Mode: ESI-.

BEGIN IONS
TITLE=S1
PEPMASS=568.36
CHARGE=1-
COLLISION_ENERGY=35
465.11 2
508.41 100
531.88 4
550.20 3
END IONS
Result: Best ion formula, uncertain: C27H55NO9P-. tR 47.5 min.

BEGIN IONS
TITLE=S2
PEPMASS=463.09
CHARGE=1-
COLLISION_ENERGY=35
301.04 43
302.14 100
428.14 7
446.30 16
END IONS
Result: Best ion formula, uncertain: C21H19O12-. tR 47.5 min.

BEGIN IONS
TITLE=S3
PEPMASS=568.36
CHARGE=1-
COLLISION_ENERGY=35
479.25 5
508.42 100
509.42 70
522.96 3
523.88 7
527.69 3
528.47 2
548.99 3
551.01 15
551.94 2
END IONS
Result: Best ion formula, uncertain: C27H55NO9P-. tR 47.8 min.

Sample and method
Listed for the study as a whole: food metagenome, blank sample
MS platform: LTQ-FT (Thermo Fisher Scientific)
Sample: organism: food metagenome; food: Pork sausage Vienna
Title: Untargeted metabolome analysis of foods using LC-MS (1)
